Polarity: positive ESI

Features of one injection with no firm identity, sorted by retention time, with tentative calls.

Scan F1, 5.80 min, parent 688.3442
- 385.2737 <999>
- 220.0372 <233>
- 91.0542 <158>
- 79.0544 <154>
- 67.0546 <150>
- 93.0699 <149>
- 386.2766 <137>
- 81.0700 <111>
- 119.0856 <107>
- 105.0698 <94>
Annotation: Best ion formula, uncertain: C33H55NO12P+.
Possible structures for C33H54NO12P [M+H]+ (probability): CCC=CCC=CCC=CCC=CCC=CCC=CCCC(=O)OC(CO)COP(=O)(O)OCCNCC1(O)OCC(O)C(O)C1O 30%; CCC=CCC=CCC=CCC=CCC=CCC=CCCC(=O)OCC(O)COP(=O)(O)OCCNCC1(O)OCC(O)C(O)C1O 20%; something else 50%
Annotated peaks: 67.0546 = C5H7+; 79.0544 = C6H7+; 81.0700 = C6H9+; 91.0542 = C7H7+; 93.0699 = C7H9+; 105.0698 = C8H9+; 119.0856 = C9H11+; 220.0372 = C7H11NO5P+; 385.2737 = C25H37O3+

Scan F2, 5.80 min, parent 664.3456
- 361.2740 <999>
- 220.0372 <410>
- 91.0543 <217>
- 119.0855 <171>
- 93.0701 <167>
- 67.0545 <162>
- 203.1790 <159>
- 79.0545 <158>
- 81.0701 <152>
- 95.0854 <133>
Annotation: C31H55NO12P+; most likely C31H54NO12P as [M+H]+. No structure assigned. Likely class: Glycerophospholipids.
Possible structures for C31H54NO12P [M+H]+ (probability): CCCCCC=CCC=CCC=CCC=CCCCC(=O)OC(CO)COP(=O)(O)OCCNCC1(O)OCC(O)C(O)C1O (in silico) 15%; CCCCCC=CCC=CCC=CCC=CCCCC(=O)OCC(O)COP(=O)(O)OCCNCC1(O)OCC(O)C(O)C1O (in silico) 3%; something else 82%
Annotated peaks: 67.0545 = C5H7+; 79.0545 = C6H7+; 81.0701 = C6H9+; 91.0543 = C7H7+; 93.0701 = C7H9+; 95.0854 = C7H11+; 119.0855 = C9H11+; 203.1790 = C15H23+; 220.0372 = C7H11NO5P+; 361.2740 = C23H37O3+

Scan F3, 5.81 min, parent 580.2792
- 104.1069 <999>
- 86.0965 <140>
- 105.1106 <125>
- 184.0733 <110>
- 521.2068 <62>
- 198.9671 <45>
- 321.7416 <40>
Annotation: A weak lead: LPC 20:5, C28H48NO7P, [M+K]+.
Annotated peaks: 86.0965 = C5H12N+; 104.1069 = C5H14NO+; 521.2068 = C25H39KO7P+ (loss of C3H9N)

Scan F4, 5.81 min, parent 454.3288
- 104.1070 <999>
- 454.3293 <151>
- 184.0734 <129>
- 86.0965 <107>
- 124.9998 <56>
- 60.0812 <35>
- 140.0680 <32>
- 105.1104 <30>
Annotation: Likely the lipid LPC O-14:0 (C22H48NO6P, [M+H]+).
Annotated peaks: 86.0965 = C5H12N+; 104.1070 = C5H14NO+; 124.9998 = C2H6O4P+; 184.0734 = C5H15NO4P+; 454.3293 = C22H49NO6P+ (precursor)

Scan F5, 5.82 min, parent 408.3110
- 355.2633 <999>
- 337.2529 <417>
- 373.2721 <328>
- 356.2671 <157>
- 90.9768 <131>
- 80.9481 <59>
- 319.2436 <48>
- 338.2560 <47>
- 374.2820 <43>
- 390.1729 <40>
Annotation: Tentatively 7alpha-hydroxy-3-oxo-5beta-cholan-24-oate, CC(CCC(=O)O)C1CCC2C3C(O)CC4CC(=O)CCC4(C)C3CCC12C or a related isomer (C24H38O4, [M+NH4]+). Likely class: Steroids and steroid derivatives. A better scan would help confirm this.
Possible structures for C24H38O4 [M+NH4]+ (probability): Apocholic acid, CC(CCC(=O)O)C1CCC2=C3CCC4CC(O)CCC4(C)C3CC(O)C21C 30%; 7alpha-hydroxy-3-oxo-5beta-cholan-24-oate, CC(CCC(=O)O)C1CCC2C3C(O)CC4CC(=O)CCC4(C)C3CCC12C 10%; something else 60%
Annotated peaks: 337.2529 = C24H33O+ (loss of H9NO3); 355.2633 = C24H35O2+ (loss of 2 H2O + NH3)

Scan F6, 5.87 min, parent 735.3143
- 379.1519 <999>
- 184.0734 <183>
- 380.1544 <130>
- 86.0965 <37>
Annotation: Candidate ion formulas, none certain: C27H51N4O19+ (score 0.14, explains 100%). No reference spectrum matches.

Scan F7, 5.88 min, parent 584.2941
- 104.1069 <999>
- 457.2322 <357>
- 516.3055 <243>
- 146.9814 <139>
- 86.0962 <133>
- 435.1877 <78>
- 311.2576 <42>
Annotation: Fragments with one fitting formula: 104.1069 C5H14NO+, 86.0962 C5H12N+. No confident formula. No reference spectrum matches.

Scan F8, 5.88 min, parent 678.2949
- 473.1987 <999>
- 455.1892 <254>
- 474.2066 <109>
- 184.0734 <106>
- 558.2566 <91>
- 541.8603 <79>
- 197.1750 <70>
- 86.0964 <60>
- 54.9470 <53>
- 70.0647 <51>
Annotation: Fragments with one fitting formula: 86.0964 C5H12N+, 70.0647 C4H8N+. Candidate ion formulas, none certain: C28H49NNaO16+ (score 0.20, explains 79%). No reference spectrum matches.

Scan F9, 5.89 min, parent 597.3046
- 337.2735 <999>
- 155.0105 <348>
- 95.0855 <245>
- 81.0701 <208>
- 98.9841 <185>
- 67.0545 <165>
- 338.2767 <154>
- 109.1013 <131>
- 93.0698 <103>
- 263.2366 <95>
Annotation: A weak lead: LPI 18:2, C27H49O12P, [M+H]+.
Annotated peaks: 67.0545 = C5H7+; 81.0701 = C6H9+; 93.0698 = C7H9+; 95.0855 = C7H11+; 98.9841 = H4O4P+; 109.1013 = C8H13+; 155.0105 = C3H8O5P+; 263.2366 = C18H31O+; 337.2735 = C21H37O3+

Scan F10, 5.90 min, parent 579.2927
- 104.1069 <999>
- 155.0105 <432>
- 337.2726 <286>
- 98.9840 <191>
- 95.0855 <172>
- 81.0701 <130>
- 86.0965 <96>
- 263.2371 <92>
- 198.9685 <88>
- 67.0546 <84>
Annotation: Best ion formula, uncertain: C27H48O11P+.
Annotated peaks: 67.0546 = C5H7+; 81.0701 = C6H9+; 95.0855 = C7H11+; 98.9840 = H4O4P+; 155.0105 = C3H8O5P+; 263.2371 = C18H31O+; 337.2726 = C21H37O3+

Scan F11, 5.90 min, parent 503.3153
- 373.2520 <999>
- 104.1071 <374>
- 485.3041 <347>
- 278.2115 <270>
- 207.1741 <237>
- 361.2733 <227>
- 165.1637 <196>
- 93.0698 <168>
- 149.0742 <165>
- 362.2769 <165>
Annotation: Losses from the precursor: H2O to 485.3041. Fragments with one fitting formula: 165.1637 C12H21+, 104.1071 C5H14NO+, 93.0698 C7H9+. Candidate ion formulas, none certain: C25H47N2O6S+ (score 0.20, explains 96%). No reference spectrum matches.

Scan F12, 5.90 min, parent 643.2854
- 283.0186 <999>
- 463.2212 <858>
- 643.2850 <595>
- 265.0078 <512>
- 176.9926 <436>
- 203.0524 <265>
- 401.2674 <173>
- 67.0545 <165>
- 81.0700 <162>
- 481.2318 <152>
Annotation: A weak lead: LPI 20:4, C29H49O12P, [M+Na]+.
Annotated peaks: 67.0545 = C5H7+; 81.0700 = C6H9+; 176.9926 = C3H7NaO5P+; 203.0524 = C6H12NaO6+; 265.0078 = C6H11NaO8P+; 283.0186 = C6H13NaO9P+; 463.2212 = C23H37NaO6P+; 481.2318 = C23H39NaO7P+; 643.2850 = C29H49NaO12P+ (precursor)

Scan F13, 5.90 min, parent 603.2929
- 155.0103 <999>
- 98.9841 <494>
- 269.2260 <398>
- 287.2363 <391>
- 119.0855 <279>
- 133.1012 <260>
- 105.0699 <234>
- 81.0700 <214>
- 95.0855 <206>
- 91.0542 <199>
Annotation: Best ion formula, uncertain: C29H48O11P+.
Annotated peaks: 81.0700 = C6H9+; 91.0542 = C7H7+; 95.0855 = C7H11+; 98.9841 = H4O4P+; 105.0699 = C8H9+; 119.0855 = C9H11+; 133.1012 = C10H13+; 155.0103 = C3H8O5P+; 269.2260 = C20H29+; 287.2363 = C20H31O+

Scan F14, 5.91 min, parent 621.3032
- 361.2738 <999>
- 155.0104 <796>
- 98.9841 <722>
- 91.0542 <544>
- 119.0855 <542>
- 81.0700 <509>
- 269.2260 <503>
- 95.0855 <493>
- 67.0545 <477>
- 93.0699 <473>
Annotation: A weak lead: LPI 20:4, C29H49O12P, [M+H]+.
Annotated peaks: 67.0545 = C5H7+; 81.0700 = C6H9+; 91.0542 = C7H7+; 93.0699 = C7H9+; 95.0855 = C7H11+; 98.9841 = H4O4P+; 119.0855 = C9H11+; 155.0104 = C3H8O5P+; 269.2260 = C20H29+; 361.2738 = C23H37O3+

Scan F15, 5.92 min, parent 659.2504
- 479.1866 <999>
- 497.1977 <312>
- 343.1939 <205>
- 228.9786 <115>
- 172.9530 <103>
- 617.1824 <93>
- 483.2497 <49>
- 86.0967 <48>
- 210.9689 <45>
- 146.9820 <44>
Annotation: Losses from the precursor: C6H10O5 to 497.1977, C6H12O6 to 479.1866. No confident formula. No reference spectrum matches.

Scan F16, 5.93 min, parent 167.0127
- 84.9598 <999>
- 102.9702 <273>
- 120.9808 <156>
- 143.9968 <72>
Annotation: Likely inorganic or metal-containing ion.

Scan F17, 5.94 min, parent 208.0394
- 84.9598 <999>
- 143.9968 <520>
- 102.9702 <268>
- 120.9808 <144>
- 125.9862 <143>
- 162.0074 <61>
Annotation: Reads as calcium adduct ion (CaC7H10N3O2+).

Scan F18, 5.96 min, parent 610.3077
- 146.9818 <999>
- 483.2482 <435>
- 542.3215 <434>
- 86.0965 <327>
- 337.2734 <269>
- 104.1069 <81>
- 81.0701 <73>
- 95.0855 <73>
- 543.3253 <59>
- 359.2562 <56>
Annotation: Fragments with one fitting formula: 104.1069 C5H14NO+, 95.0855 C7H11+, 86.0965 C5H12N+, 81.0701 C6H9+. No confident formula. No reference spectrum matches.

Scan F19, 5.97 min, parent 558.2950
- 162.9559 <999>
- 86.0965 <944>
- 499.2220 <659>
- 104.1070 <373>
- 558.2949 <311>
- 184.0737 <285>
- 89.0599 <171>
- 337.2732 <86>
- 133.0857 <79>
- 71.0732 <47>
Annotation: Likely the lipid LPC 18:2 (C26H50NO7P, [M+K]+).
Annotated peaks: 86.0965 = C5H12N+; 104.1070 = C5H14NO+; 162.9559 = C2H5KO4P+; 337.2732 = C21H37O3+; 499.2220 = C23H41KO7P+ (loss of C3H9N); 558.2949 = C26H50KNO7P+ (precursor)

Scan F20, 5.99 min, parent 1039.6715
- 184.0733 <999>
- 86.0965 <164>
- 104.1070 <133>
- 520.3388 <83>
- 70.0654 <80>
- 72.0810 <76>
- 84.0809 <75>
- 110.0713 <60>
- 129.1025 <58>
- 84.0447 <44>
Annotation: Best ion formula, uncertain: C52H101N2O14P2+. Likely class: Glycerophospholipids.
Annotated peaks: 70.0654 = C4H8N+; 72.0810 = C4H10N+; 84.0447 = C4H6NO+; 84.0809 = C5H10N+; 86.0965 = C5H12N+; 104.1070 = C5H14NO+; 129.1025 = C6H13N2O+; 184.0733 = C5H15NO4P+

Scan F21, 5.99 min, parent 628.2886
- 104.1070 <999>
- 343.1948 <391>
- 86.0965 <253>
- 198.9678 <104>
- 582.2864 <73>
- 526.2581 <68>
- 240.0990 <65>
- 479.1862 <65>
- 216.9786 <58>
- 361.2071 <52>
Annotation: Fragments with one fitting formula: 104.1070 C5H14NO+, 86.0965 C5H12N+. No confident formula. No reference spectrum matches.

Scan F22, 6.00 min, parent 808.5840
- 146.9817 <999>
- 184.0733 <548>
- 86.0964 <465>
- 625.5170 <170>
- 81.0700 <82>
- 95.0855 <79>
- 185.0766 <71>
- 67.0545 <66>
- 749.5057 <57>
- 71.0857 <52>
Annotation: C44H84NNaO8P+; most likely C44H84NO8P as [M+Na]+. No structure assigned. Likely class: Glycerophospholipids.
Annotated peaks: 67.0545 = C5H7+; 71.0857 = C5H11+; 81.0700 = C6H9+; 86.0964 = C5H12N+; 95.0855 = C7H11+; 146.9817 = C2H5NaO4P+

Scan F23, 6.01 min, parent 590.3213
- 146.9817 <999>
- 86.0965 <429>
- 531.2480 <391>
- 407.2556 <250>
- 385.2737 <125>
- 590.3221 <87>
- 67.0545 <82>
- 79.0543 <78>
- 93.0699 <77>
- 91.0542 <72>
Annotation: A weak lead: LPC 22:6, C30H50NO7P, [M+Na]+.
Annotated peaks: 67.0545 = C5H7+; 79.0543 = C6H7+; 86.0965 = C5H12N+; 91.0542 = C7H7+; 93.0699 = C7H9+; 146.9817 = C2H5NaO4P+; 385.2737 = C25H37O3+; 531.2480 = C27H41NaO7P+ (loss of C3H9N); 590.3221 = C30H50NNaO7P+ (precursor)

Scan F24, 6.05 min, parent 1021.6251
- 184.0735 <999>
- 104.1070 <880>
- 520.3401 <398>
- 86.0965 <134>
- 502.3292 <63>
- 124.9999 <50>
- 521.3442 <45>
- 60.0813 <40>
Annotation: Fragments with one fitting formula: 104.1070 C5H14NO+, 86.0965 C5H12N+. No confident formula. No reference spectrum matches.

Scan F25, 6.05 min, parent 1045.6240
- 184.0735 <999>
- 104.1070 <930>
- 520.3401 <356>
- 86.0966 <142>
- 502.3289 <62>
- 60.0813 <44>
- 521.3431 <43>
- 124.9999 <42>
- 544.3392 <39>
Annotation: Fragments with one fitting formula: 104.1070 C5H14NO+, 86.0966 C5H12N+. No confident formula. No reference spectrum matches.

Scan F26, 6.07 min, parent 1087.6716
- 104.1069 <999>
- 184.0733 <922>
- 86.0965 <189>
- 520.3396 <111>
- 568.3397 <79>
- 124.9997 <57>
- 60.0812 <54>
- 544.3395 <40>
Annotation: Best ion formula, uncertain: C56H101N2O14P2+.
Annotated peaks: 60.0812 = C3H10N+; 86.0965 = C5H12N+; 104.1069 = C5H14NO+; 124.9997 = C2H6O4P+; 184.0733 = C5H15NO4P+

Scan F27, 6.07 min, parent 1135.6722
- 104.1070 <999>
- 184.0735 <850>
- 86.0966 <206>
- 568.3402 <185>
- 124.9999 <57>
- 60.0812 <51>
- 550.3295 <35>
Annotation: Best ion formula, uncertain: C60H101N2O14P2+. Likely class: Glycerophospholipids.
Annotated peaks: 60.0812 = C3H10N+; 86.0966 = C5H12N+; 104.1070 = C5H14NO+; 124.9999 = C2H6O4P+; 184.0735 = C5H15NO4P+

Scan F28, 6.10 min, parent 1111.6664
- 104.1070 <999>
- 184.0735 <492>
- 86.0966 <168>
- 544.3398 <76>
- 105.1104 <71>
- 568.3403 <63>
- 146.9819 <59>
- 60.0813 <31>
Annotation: A weak lead: LPC 21:5, C29H50NO7P, [2M+H]+. Another ion of the same compound would help confirm this.
Annotated peaks: 86.0966 = C5H12N+; 104.1070 = C5H14NO+; 184.0735 = C5H15NO4P+

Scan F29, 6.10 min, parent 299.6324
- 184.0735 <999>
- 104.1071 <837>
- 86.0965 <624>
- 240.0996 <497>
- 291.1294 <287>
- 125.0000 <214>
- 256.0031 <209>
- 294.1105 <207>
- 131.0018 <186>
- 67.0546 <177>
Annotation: Fragments with one fitting formula: 86.0965 C5H12N+, 67.0546 C5H7+. No confident formula. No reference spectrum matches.

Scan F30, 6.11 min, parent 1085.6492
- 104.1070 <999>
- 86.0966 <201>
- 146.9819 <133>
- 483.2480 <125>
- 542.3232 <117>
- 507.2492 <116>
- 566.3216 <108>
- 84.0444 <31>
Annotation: Best ion formula, uncertain: C54H100N2NaO14P2+.
Annotated peaks: 86.0966 = C5H12N+; 104.1070 = C5H14NO+; 146.9819 = C2H5NaO4P+
